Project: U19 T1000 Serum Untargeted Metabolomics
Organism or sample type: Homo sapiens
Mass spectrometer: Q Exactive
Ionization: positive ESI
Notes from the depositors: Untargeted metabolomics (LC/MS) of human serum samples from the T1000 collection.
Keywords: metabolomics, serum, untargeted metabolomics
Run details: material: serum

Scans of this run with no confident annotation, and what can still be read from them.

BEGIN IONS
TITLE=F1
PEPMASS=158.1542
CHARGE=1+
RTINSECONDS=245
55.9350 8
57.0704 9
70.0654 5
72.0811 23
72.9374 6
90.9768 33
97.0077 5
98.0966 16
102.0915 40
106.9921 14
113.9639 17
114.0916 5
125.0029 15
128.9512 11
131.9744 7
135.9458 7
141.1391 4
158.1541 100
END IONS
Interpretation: Ion formula C9H20NO+; adduct and structure open.

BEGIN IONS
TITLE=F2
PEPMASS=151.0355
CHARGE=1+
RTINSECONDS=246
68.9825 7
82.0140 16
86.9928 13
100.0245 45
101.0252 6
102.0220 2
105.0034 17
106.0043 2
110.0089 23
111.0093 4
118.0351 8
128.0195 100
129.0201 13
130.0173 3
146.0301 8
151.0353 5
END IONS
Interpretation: Likely magnesium adduct ion: MgC5H7N2O2+.

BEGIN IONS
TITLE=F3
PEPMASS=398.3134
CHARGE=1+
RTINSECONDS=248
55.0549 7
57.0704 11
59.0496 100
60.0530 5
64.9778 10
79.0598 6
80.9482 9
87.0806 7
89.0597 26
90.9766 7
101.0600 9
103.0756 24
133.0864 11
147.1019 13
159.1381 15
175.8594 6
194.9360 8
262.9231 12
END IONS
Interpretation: Ion C19H44NO7+, likely [M+NH4]+ of C19H40O7; structure open. Likely class: Organooxygen compounds.
Peak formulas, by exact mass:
  159.1381 C9H19O2+
  147.1019 C7H15O3+
  133.0864 C6H13O3+
  103.0756 C5H11O2+
  101.0600 C5H9O2+
  89.0597 C4H9O2+
  87.0806 C5H11O+
  59.0496 C3H7O+
  57.0704 C4H9+
  55.0549 C4H7+
